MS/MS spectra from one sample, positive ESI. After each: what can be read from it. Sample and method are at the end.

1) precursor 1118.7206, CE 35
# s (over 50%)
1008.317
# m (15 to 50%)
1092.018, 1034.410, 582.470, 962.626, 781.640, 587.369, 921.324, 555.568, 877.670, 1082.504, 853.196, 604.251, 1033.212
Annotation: Tentative composition C60H96N9O11+. Another ion of the same compound would help confirm this. Much of the strong signal is not assigned to this ion. Observed at 49.5 min.

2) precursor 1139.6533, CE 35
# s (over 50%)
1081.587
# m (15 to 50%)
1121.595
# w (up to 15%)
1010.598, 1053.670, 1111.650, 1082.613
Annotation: Tentatively Aureobasidin A, CCC(C)C1NC(=O)C2CCCN2C(=O)C(Cc2ccccc2)N(C)C(=O)C(Cc2ccccc2)NC(=O)C(C(C)C)N(C)C(=O)C(C(C)CC)OC(=O)C(C(C)(C)O)N(C)C(=O)C(CC(C)C)NC(=O)C(C(C)C)N(C)C1=O or a related isomer (C60H92N8O11, [M+K]+). Another ion of the same compound would help confirm this. Confidence 0.51. Observed at 49.5 min.

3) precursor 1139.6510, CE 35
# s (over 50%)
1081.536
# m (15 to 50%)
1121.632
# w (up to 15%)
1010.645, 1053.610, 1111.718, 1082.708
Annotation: Tentative composition C60H92KN8O11+. Another ion of the same compound would help confirm this. Much of the strong signal is not assigned to this ion. Observed at 49.5 min.

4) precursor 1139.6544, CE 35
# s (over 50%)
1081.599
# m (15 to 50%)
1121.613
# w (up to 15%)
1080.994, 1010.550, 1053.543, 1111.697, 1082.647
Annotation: Tentatively Aureobasidin A, CCC(C)C1NC(=O)C2CCCN2C(=O)C(Cc2ccccc2)N(C)C(=O)C(Cc2ccccc2)NC(=O)C(C(C)C)N(C)C(=O)C(C(C)CC)OC(=O)C(C(C)(C)O)N(C)C(=O)C(CC(C)C)NC(=O)C(C(C)C)N(C)C1=O or a related isomer (C60H92N8O11, [M+K]+). Another ion of the same compound would help confirm this. Confidence 0.51. Observed at 49.5 min.
Peak formulas, by exact mass: 1081.599 C58H86KN6O11+ (C2H6N2 lost)

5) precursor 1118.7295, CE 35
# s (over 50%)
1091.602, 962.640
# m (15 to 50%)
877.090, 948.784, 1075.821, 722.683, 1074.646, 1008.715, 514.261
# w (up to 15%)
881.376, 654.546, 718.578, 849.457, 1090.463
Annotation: Tentative composition C60H96N9O11+. Another ion of the same compound would help confirm this. Much of the strong signal is not assigned to this ion. Observed at 49.6 min.

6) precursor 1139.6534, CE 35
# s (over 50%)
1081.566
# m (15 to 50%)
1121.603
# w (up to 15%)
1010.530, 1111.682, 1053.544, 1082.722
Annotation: Tentatively Aureobasidin A, CCC(C)C1NC(=O)C2CCCN2C(=O)C(Cc2ccccc2)N(C)C(=O)C(Cc2ccccc2)NC(=O)C(C(C)C)N(C)C(=O)C(C(C)CC)OC(=O)C(C(C)(C)O)N(C)C(=O)C(CC(C)C)NC(=O)C(C(C)C)N(C)C1=O or a related isomer (C60H92N8O11, [M+K]+). Another ion of the same compound would help confirm this. Confidence 0.51. Observed at 49.6 min.
Peak formulas, by exact mass: 1081.566 C56H82KN8O11+ (C4H10 lost)

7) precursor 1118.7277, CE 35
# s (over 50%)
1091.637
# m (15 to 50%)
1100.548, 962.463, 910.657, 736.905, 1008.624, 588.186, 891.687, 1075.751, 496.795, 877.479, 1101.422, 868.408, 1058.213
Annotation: Tentative composition C60H96N9O11+. Another ion of the same compound would help confirm this. Much of the strong signal is not assigned to this ion. Observed at 49.6 min.

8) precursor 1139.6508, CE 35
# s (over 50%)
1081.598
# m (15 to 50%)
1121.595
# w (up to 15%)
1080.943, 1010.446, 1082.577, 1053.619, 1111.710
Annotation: Tentatively Aureobasidin A, CCC(C)C1NC(=O)C2CCCN2C(=O)C(Cc2ccccc2)N(C)C(=O)C(Cc2ccccc2)NC(=O)C(C(C)C)N(C)C(=O)C(C(C)CC)OC(=O)C(C(C)(C)O)N(C)C(=O)C(CC(C)C)NC(=O)C(C(C)C)N(C)C1=O or a related isomer (C60H92N8O11, [M+K]+). Another ion of the same compound would help confirm this. Confidence 0.51. Observed at 49.6 min.
Peak formulas, by exact mass: 1081.598 C58H86KN6O11+ (C2H6N2 lost)

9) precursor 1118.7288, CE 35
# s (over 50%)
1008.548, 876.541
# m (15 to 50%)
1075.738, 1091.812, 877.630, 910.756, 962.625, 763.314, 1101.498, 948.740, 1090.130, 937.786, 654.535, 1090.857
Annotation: Tentative composition C60H96N9O11+. Another ion of the same compound would help confirm this. Much of the strong signal is not assigned to this ion. Observed at 49.7 min.

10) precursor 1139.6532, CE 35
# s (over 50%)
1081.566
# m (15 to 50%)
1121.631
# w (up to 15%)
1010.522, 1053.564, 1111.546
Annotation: Tentatively Aureobasidin A, CCC(C)C1NC(=O)C2CCCN2C(=O)C(Cc2ccccc2)N(C)C(=O)C(Cc2ccccc2)NC(=O)C(C(C)C)N(C)C(=O)C(C(C)CC)OC(=O)C(C(C)(C)O)N(C)C(=O)C(CC(C)C)NC(=O)C(C(C)C)N(C)C1=O or a related isomer (C60H92N8O11, [M+K]+). Another ion of the same compound would help confirm this. Confidence 0.52. Observed at 49.7 min.
Peak formulas, by exact mass: 1010.522 C54H77KN5O11+ | 1081.566 C56H82KN8O11+ (C4H10 lost) | 1121.631 C60H90KN8O10+ (H2O lost)

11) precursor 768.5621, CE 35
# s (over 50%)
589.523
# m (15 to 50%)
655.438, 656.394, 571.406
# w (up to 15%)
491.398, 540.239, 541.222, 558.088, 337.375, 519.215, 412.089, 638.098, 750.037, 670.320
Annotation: A weak lead: HexCer 37:4;O4, C43H77NO10, [M+H]+. A better scan would help confirm this. Confidence 0.59. Observed at 51.1 min.
Peak formulas, by exact mass: 589.523 C38H69O4+ | 655.438 C36H63O10+

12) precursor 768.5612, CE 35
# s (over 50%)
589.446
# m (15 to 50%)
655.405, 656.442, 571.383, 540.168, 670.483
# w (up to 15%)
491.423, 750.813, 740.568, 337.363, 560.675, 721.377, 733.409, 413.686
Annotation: A weak lead: HexCer 37:4;O4, C43H77NO10, [M+H]+. A better scan would help confirm this. Confidence 0.59. Observed at 51.2 min.
Peak formulas, by exact mass: 571.383 C31H55O9+ | 589.446 C36H61O6+ | 656.442 C35H62NO10+ | 670.483 C37H68NO9+ (C6H10O lost) | 740.568 C42H78NO9+ (CO lost)

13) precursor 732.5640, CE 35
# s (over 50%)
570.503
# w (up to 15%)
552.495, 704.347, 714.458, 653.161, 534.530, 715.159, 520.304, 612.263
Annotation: Tentative composition C40H78NO10+. Confidence 0.58. Observed at 51.2 min.
Peak formulas, by exact mass: 552.495 C34H66NO4+

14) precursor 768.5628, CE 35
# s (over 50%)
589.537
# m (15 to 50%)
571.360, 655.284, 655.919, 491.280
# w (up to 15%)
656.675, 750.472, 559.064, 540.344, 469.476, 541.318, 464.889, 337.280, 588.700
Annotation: Tentative composition C43H78NO10+. A better scan would help confirm this. Much of the strong signal is not assigned to this ion. Observed at 51.2 min.

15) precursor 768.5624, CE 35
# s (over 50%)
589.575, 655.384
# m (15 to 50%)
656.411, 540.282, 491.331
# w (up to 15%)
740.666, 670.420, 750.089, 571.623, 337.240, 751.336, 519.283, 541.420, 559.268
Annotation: Tentative composition C43H78NO10+. A better scan would help confirm this. Much of the strong signal is not assigned to this ion. Observed at 51.2 min.

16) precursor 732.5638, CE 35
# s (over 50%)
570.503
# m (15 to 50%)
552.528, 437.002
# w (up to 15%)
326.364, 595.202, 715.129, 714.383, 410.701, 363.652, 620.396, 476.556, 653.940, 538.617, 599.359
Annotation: Tentative composition C40H78NO10+. Confidence 0.52. Observed at 52.0 min.

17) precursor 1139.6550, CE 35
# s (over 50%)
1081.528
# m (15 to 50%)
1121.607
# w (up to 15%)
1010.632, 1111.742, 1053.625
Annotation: Tentative composition C60H92KN8O11+. Another ion of the same compound would help confirm this. Much of the strong signal is not assigned to this ion. Observed at 54.7 min.

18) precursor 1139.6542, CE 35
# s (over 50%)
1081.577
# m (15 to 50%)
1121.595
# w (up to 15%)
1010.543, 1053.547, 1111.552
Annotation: Tentatively Aureobasidin A, CCC(C)C1NC(=O)C2CCCN2C(=O)C(Cc2ccccc2)N(C)C(=O)C(Cc2ccccc2)NC(=O)C(C(C)C)N(C)C(=O)C(C(C)CC)OC(=O)C(C(C)(C)O)N(C)C(=O)C(CC(C)C)NC(=O)C(C(C)C)N(C)C1=O or a related isomer (C60H92N8O11, [M+K]+). Another ion of the same compound would help confirm this. Confidence 0.50. Observed at 54.7 min.
Peak formulas, by exact mass: 1081.577 C56H82KN8O11+ (C4H10 lost)

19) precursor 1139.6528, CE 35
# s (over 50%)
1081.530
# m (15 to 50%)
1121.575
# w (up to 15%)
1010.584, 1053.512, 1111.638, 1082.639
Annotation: Tentative composition C60H92KN8O11+. Another ion of the same compound would help confirm this. Much of the strong signal is not assigned to this ion. Observed at 54.7 min.

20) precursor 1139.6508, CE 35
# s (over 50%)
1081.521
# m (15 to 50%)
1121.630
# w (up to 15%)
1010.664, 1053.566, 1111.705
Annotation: Tentative composition C60H92KN8O11+. Another ion of the same compound would help confirm this. Much of the strong signal is not assigned to this ion. Observed at 54.8 min.

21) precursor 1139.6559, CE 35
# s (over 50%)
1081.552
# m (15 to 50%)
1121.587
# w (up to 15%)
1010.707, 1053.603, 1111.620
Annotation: Tentative composition C60H92KN8O11+. Another ion of the same compound would help confirm this. Much of the strong signal is not assigned to this ion. Observed at 54.8 min.

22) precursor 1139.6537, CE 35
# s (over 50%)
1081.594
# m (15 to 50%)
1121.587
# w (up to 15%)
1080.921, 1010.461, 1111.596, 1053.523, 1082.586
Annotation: Tentatively Aureobasidin A, CCC(C)C1NC(=O)C2CCCN2C(=O)C(Cc2ccccc2)N(C)C(=O)C(Cc2ccccc2)NC(=O)C(C(C)C)N(C)C(=O)C(C(C)CC)OC(=O)C(C(C)(C)O)N(C)C(=O)C(CC(C)C)NC(=O)C(C(C)C)N(C)C1=O or a related isomer (C60H92N8O11, [M+K]+). Another ion of the same compound would help confirm this. Confidence 0.51. Observed at 54.8 min.
Peak formulas, by exact mass: 1081.594 C58H86KN6O11+ (C2H6N2 lost)

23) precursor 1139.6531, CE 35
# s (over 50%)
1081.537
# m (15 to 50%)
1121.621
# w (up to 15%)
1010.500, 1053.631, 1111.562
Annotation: Tentative composition C60H92KN8O11+. Another ion of the same compound would help confirm this. Much of the strong signal is not assigned to this ion. Observed at 54.9 min.

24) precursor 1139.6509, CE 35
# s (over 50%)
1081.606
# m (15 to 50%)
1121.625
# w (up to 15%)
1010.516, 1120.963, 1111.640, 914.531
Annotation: Tentatively Aureobasidin A, CCC(C)C1NC(=O)C2CCCN2C(=O)C(Cc2ccccc2)N(C)C(=O)C(Cc2ccccc2)NC(=O)C(C(C)C)N(C)C(=O)C(C(C)CC)OC(=O)C(C(C)(C)O)N(C)C(=O)C(CC(C)C)NC(=O)C(C(C)C)N(C)C1=O or a related isomer (C60H92N8O11, [M+K]+). Another ion of the same compound would help confirm this. Confidence 0.69. Observed at 54.9 min.

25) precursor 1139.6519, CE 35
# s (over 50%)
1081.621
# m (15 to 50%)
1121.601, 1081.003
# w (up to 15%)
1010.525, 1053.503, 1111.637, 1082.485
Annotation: Tentative composition C60H92KN8O11+. Another ion of the same compound would help confirm this. Observed at 54.9 min.

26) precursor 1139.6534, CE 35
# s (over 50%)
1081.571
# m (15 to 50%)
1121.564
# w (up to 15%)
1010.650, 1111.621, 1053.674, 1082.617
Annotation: Tentatively Aureobasidin A, CCC(C)C1NC(=O)C2CCCN2C(=O)C(Cc2ccccc2)N(C)C(=O)C(Cc2ccccc2)NC(=O)C(C(C)C)N(C)C(=O)C(C(C)CC)OC(=O)C(C(C)(C)O)N(C)C(=O)C(CC(C)C)NC(=O)C(C(C)C)N(C)C1=O or a related isomer (C60H92N8O11, [M+K]+). Another ion of the same compound would help confirm this. Confidence 0.68. Observed at 55.0 min.
Peak formulas, by exact mass: 1081.571 C56H82KN8O11+ (C4H10 lost)

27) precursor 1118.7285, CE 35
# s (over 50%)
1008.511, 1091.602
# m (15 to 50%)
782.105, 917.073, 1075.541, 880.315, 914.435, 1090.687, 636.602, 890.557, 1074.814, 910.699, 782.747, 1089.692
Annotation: Tentative composition C60H96N9O11+. Another ion of the same compound would help confirm this. Much of the strong signal is not assigned to this ion. Observed at 55.0 min.

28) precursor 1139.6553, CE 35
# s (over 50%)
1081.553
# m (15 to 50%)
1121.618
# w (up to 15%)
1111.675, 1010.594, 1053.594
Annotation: Tentative composition C60H92KN8O11+. Another ion of the same compound would help confirm this. Much of the strong signal is not assigned to this ion. Observed at 55.0 min.

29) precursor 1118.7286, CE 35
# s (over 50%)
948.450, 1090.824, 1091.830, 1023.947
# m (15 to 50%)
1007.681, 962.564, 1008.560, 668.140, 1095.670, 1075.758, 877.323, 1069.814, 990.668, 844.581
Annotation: Tentative composition C60H96N9O11+. Another ion of the same compound would help confirm this. Much of the strong signal is not assigned to this ion. Observed at 55.0 min.

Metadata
Source given for the study: Brassica oleracea var. capitata
Acquired on: LTQ-FT (Thermo Fisher Scientific)
Run details: organism: Brassica oleracea var. capitata; cultivar: T-767; tissue: leaf
Project: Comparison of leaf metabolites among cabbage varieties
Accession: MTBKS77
